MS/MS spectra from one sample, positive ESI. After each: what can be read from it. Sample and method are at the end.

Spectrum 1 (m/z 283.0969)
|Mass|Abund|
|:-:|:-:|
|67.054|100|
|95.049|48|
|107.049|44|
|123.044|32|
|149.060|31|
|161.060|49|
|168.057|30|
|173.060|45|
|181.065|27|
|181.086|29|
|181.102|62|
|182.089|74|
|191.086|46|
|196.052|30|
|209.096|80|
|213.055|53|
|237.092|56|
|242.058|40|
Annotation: C17H15O4+; most likely C17H14O4 as [M+H]+. No structure assigned. tR 558 s.
Assigned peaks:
  242.058 C14H10O4+•
  237.092 C16H13O2+
  213.055 C13H9O3+
  209.096 C15H13O+
  196.052 C13H8O2+•
  191.086 C15H11+
  181.102 C14H13+
  181.065 C13H9O+
  173.060 C11H9O2+
  168.057 C12H8O+•
  161.060 C10H9O2+
  149.060 C9H9O2+
  123.044 C7H7O2+
  107.049 C7H7O+
  95.049 C6H7O+
  67.054 C5H7+

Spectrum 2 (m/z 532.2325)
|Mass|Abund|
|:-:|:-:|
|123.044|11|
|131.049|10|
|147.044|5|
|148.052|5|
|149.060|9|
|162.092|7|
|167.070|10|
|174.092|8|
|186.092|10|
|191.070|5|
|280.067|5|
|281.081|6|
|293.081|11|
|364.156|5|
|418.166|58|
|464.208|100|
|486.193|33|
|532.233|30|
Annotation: By mass alone: 167.070 C9H11O3+, 123.044 C7H7O2+. tR 530 s.

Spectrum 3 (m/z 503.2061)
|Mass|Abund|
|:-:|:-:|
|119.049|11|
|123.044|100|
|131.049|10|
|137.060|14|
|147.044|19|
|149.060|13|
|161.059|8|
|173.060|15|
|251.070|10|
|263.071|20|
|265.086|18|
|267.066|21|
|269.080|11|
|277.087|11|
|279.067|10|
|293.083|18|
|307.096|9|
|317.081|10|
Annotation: Tentative composition C30H31O7+. tR 517 s.
Assigned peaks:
  317.081 C20H13O4+
  307.096 C19H15O4+
  269.080 C16H13O4+
  267.066 C16H11O4+
  265.086 C17H13O3+
  251.070 C16H11O3+
  173.060 C11H9O2+
  161.059 C10H9O2+
  149.060 C9H9O2+
  147.044 C9H7O2+
  137.060 C8H9O2+
  131.049 C9H7O+
  123.044 C7H7O2+
  119.049 C8H7O+

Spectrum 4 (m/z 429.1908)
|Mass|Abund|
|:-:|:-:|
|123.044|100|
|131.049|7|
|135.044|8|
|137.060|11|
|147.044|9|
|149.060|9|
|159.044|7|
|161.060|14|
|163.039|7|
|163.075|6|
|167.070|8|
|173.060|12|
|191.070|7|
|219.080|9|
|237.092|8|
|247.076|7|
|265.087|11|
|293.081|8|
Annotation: Tentative composition C24H29O7+. tR 582 s.
Assigned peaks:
  219.080 C16H11O+
  191.070 C11H11O3+
  173.060 C11H9O2+
  167.070 C9H11O3+
  163.075 C10H11O2+
  163.039 C9H7O3+
  161.060 C10H9O2+
  159.044 C10H7O2+
  149.060 C9H9O2+
  147.044 C9H7O2+
  137.060 C8H9O2+
  135.044 C8H7O2+
  131.049 C9H7O+
  123.044 C7H7O2+

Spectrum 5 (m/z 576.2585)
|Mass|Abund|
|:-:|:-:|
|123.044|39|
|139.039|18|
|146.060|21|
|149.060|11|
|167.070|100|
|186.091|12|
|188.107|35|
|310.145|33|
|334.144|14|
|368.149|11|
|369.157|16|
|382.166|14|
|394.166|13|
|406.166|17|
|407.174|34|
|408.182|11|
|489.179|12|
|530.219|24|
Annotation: By mass alone: 167.070 C9H11O3+, 139.039 C7H7O3+, 123.044 C7H7O2+. tR 587 s.

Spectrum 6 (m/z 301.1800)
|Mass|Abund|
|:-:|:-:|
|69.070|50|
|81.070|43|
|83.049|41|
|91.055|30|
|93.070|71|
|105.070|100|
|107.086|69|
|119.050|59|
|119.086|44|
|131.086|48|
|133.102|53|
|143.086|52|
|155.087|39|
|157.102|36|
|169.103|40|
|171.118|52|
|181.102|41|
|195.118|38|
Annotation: By mass alone: 83.049 C5H7O+, 81.070 C6H9+, 69.070 C5H9+. tR 585 s.

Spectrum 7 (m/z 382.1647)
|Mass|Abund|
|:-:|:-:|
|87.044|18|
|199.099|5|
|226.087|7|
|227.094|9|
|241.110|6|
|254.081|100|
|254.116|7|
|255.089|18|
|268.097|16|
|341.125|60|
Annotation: C22H24NO5+; most likely C22H23NO5 as [M+H]+. No structure assigned. tR 555 s.
Assigned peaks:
  341.125 C19H19NO5+•
  268.097 C16H14NO3+
  255.089 C15H13NO3+•
  254.116 C16H16NO2+
  254.081 C15H12NO3+
  226.087 C14H12NO2+
  87.044 C4H7O2+
Chance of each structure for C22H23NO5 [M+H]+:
  COC(=O)c1ccc2c(C3CCCCC3)c(-c3ccoc3)n(CC(=O)O)c2c1 0.21
  not listed 0.79

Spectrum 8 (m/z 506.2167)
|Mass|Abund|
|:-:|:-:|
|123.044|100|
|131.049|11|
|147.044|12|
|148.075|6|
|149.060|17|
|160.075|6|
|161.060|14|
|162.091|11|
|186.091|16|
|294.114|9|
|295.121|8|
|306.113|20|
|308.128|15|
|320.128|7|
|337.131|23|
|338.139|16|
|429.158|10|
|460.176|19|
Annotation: Tentative composition C29H32NO7+. This ion alone may not settle the call. tR 570 s.
Assigned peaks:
  460.176 C27H26NO6+
  338.139 C20H20NO4+
  337.131 C20H19NO4+•
  320.128 C20H18NO3+
  308.128 C19H18NO3+
  306.113 C19H16NO3+
  186.091 C12H12NO+
  162.091 C10H12NO+
  161.060 C10H9O2+
  160.075 C10H10NO+
  149.060 C9H9O2+
  148.075 C9H10NO+
  147.044 C9H7O2+
  131.049 C9H7O+
  123.044 C7H7O2+

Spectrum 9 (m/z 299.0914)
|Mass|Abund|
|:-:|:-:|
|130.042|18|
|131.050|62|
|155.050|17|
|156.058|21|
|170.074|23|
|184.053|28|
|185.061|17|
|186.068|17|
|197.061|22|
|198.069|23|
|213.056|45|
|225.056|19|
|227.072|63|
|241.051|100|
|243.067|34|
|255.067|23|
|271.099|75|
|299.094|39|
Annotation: Composition C17H15O5+; not identified further. This scan alone may not settle the call. tR 572 s.

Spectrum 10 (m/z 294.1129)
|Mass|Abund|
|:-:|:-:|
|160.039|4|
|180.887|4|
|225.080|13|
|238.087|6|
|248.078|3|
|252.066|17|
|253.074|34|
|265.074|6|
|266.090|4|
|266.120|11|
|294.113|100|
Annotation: Tentative composition C18H16NO3+. This ion alone may not settle the call. tR 529 s.

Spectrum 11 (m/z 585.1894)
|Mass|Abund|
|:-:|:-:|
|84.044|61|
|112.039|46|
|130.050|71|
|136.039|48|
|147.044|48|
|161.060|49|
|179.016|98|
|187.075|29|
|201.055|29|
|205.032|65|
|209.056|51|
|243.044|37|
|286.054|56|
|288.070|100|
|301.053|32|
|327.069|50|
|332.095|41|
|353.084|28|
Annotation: By mass alone: 130.050 C5H8NO3+, 112.039 C5H6NO2+, 84.044 C4H6NO+. Commonly read as 84.044 (glutamate or glutamine fragment), though other structures fit. tR 543 s.

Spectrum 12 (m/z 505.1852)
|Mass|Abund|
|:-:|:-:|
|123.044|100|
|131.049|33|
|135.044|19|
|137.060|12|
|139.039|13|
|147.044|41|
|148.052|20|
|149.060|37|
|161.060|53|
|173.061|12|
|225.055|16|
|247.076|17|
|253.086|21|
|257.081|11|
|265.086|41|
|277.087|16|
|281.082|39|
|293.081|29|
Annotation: Tentative composition C29H29O8+. tR 571 s.
Assigned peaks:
  293.081 C18H13O4+
  265.086 C17H13O3+
  257.081 C15H13O4+
  253.086 C16H13O3+
  161.060 C10H9O2+
  149.060 C9H9O2+
  148.052 C9H8O2+•
  147.044 C9H7O2+
  139.039 C7H7O3+
  137.060 C8H9O2+
  135.044 C8H7O2+
  131.049 C9H7O+
  123.044 C7H7O2+

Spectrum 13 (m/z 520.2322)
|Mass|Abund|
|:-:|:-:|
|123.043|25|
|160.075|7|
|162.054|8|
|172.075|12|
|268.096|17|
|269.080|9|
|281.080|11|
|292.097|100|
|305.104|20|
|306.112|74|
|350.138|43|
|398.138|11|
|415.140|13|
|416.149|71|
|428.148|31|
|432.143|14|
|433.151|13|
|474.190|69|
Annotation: Tentative composition C30H34NO7+. tR 575 s.
Assigned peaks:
  474.190 C28H28NO6+
  433.151 C25H23NO6+•
  432.143 C25H22NO6+
  416.149 C25H22NO5+
  415.140 C25H21NO5+•
  350.138 C21H20NO4+
  306.112 C19H16NO3+
  305.104 C19H15NO3+•
  292.097 C18H14NO3+
  281.080 C17H13O4+
  269.080 C16H13O4+
  268.096 C16H14NO3+
  172.075 C11H10NO+
  162.054 C9H8NO2+
  160.075 C10H10NO+
  123.043 C7H7O2+
Chance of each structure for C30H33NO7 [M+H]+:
  CCOC(=O)C1=C(C)NC2=C(C(=O)C(C(=O)OCC)C(c3ccccc3OC)C2)C1c1ccccc1OC 0.21
  CCOC(=O)C1=C(C)NC2=C(C(=O)C(C(=O)OCC)C(c3ccccc3OC)C2)C1c1cccc(OC)c1 0.04
  not listed 0.75

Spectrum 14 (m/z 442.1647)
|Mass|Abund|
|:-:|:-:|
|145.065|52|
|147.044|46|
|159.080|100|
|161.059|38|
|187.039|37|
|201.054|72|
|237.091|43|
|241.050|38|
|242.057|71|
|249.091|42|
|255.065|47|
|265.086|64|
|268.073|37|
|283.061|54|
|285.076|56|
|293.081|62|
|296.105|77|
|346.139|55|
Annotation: Ranked ion formulas (unconfirmed): C19H30N3O5P2+ 0.11. tR 580 s.

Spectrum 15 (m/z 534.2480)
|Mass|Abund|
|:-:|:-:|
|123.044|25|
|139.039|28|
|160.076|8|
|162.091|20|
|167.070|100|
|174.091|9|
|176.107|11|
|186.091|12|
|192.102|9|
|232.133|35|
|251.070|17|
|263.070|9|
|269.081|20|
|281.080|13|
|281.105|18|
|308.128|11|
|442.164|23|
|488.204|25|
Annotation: Precursor loses C2H6O to 488.204. Ranked ion formulas (unconfirmed): C31H36NO7+ 0.62; C23H40N3O9S+ 0.15. Assuming C31H36NO7+: fragments: 488.204 C29H30NO6+, 308.128 C19H18NO3+, 281.080 C17H13O4+, 269.081 C16H13O4+, 263.070 C17H11O3+, 251.070 C16H11O3+, 232.133 C14H18NO2+, 192.102 C11H14NO2+, 186.091 C12H12NO+, 176.107 C11H14NO+, 174.091 C11H12NO+, 167.070 C9H11O3+, 162.091 C10H12NO+, 160.076 C10H10NO+, 139.039 C7H7O3+, 123.044 C7H7O2+. tR 579 s.

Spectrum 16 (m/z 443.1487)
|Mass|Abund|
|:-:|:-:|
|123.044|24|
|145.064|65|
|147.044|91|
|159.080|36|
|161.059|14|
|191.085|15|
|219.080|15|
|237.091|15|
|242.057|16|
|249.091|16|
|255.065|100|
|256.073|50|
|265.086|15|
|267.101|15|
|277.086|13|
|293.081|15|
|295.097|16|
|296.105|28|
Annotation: Tentative composition C27H23O6+. tR 588 s.
Assigned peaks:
  296.105 C18H16O4+•
  295.097 C18H15O4+
  293.081 C18H13O4+
  277.086 C18H13O3+
  267.101 C17H15O3+
  265.086 C17H13O3+
  256.073 C15H12O4+•
  255.065 C15H11O4+
  249.091 C17H13O2+
  242.057 C14H10O4+•
  237.091 C16H13O2+
  219.080 C16H11O+
  191.085 C15H11+
  161.059 C10H9O2+
  159.080 C11H11O+
  147.044 C9H7O2+
  145.064 C10H9O+
  123.044 C7H7O2+
Chance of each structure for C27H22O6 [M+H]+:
  Mulberrofuran H, CC12C=C(c3c(O)cc(-c4cc5ccc(O)cc5o4)cc3O)CC(C1)c1ccc(O)cc1O2 0.48
  not listed 0.52

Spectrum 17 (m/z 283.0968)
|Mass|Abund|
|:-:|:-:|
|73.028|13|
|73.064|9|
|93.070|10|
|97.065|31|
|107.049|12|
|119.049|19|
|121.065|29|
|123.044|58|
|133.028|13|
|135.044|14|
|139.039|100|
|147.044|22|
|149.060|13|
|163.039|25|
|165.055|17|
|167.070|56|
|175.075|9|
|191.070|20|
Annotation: Tentative composition C17H15O4+. tR 506 s.
Assigned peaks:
  191.070 C11H11O3+
  175.075 C11H11O2+
  167.070 C9H11O3+
  165.055 C9H9O3+
  163.039 C9H7O3+
  149.060 C9H9O2+
  147.044 C9H7O2+
  139.039 C7H7O3+
  135.044 C8H7O2+
  133.028 C8H5O2+
  123.044 C7H7O2+
  121.065 C8H9O+
  119.049 C8H7O+
  107.049 C7H7O+
  97.065 C6H9O+
  93.070 C7H9+
  73.028 C3H5O2+

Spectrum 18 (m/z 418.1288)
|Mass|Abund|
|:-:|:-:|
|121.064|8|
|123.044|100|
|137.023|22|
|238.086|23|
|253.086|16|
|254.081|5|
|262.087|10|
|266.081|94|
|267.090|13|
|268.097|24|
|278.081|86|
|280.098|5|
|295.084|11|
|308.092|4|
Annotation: Tentative composition C24H20NO6+. tR 523 s.
Assigned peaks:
  278.081 C17H12NO3+
  268.097 C16H14NO3+
  266.081 C16H12NO3+
  262.087 C17H12NO2+
  254.081 C15H12NO3+
  253.086 C16H13O3+
  238.086 C15H12NO2+
  137.023 C7H5O3+
  123.044 C7H7O2+
  121.064 C8H9O+

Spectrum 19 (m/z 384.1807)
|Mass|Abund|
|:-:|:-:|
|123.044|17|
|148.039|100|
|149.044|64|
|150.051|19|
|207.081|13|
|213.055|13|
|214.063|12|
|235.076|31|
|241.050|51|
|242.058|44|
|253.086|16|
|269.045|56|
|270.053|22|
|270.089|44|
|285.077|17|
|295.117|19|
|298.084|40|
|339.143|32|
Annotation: C22H26NO5+; most likely C22H25NO5 as [M+H]+. No structure assigned. tR 538 s.
Assigned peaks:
  253.086 C16H13O3+
  242.058 C14H10O4+•
  235.076 C16H11O2+
  214.063 C13H10O3+•
  213.055 C13H9O3+
  207.081 C15H11O+
  149.044 C5H9O5+
  148.039 C8H6NO2+
  123.044 C7H7O2+

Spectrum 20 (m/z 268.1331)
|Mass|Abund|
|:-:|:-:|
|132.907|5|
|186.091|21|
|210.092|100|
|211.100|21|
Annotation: C17H18NO2+; most likely C17H17NO2 as [M+H]+. No structure assigned. tR 543 s.
Assigned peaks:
  210.092 C14H12NO+
  186.091 C12H12NO+
Chance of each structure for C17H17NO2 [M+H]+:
  6-Azaequilenin, CC12CCc3c(cnc4cc(O)ccc34)C1CCC2=O 0.37
  not listed 0.63

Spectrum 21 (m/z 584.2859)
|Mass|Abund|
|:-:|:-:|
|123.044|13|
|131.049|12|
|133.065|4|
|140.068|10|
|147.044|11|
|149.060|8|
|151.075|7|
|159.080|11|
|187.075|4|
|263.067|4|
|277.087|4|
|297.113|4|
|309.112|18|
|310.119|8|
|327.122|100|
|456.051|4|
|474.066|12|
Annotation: C32H42NO9+; most likely C32H38O9 as [M+NH4]+. No structure assigned. This ion alone may not settle the call. tR 590 s.
Assigned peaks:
  327.122 C19H19O5+
  309.112 C19H17O4+
  187.075 C12H11O2+
  159.080 C11H11O+
  151.075 C9H11O2+
  149.060 C9H9O2+
  147.044 C9H7O2+
  133.065 C9H9O+
  131.049 C9H7O+
  123.044 C7H7O2+

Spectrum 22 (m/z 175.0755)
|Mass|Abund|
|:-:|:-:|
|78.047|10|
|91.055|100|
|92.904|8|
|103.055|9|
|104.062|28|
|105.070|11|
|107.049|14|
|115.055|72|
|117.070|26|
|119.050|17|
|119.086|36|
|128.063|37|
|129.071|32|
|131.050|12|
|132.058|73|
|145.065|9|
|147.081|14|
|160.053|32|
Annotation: Composition C11H11O2+; not identified further. This scan alone may not settle the call. tR 541 s.
Assigned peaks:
  145.065 C10H9O+
  128.063 C10H8+•
  119.086 C9H11+
  119.050 C8H7O+
  117.070 C9H9+
  115.055 C9H7+
  107.049 C7H7O+
  105.070 C8H9+
  104.062 C8H8+•
  103.055 C8H7+
  91.055 C7H7+

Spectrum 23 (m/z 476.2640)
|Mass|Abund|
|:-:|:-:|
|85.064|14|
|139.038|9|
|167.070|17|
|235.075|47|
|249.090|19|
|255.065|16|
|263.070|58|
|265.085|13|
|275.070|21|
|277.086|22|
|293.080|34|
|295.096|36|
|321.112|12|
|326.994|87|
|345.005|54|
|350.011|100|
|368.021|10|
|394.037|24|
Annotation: By mass alone: 167.070 C9H11O3+, 85.064 C5H9O+. tR 508 s.

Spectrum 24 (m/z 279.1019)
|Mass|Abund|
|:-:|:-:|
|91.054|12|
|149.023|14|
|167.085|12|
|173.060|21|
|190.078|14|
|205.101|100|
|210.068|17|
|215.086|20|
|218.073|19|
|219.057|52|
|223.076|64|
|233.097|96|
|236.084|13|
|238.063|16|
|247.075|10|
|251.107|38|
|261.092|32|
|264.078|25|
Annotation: C18H15O3+; most likely C18H14O3 as [M+H]+. No structure assigned. tR 520 s.
Assigned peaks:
  264.078 C17H12O3+•
  247.075 C17H11O2+
  223.076 C15H11O2+
  218.073 C16H10O+•
  205.101 C16H13+
  190.078 C15H10+•
  173.060 C11H9O2+
  167.085 C13H11+
  149.023 C8H5O3+
  91.054 C7H7+
Chance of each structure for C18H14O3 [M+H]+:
  Dihydrotanshinone i, Cc1cccc2c3c(ccc12)C1=C(C(=O)C3=O)C(C)CO1 0.11
  not listed 0.89

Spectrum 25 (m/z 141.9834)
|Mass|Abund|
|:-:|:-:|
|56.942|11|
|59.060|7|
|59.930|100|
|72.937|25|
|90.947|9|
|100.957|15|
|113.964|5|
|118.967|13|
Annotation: Reads as inorganic or metal-containing ion. tR 530 s.

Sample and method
Source: Piper
Instrument: Orbitrap ID-X
Study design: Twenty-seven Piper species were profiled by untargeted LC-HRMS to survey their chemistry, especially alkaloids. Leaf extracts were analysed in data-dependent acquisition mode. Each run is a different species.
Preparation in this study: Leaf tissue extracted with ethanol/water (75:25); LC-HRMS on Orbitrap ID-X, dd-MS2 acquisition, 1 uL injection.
Material: leaf
Method: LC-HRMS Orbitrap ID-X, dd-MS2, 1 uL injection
Extract: ethanol/water 75:25
Data set: Piper Plants LC-HRMS Screening
Repository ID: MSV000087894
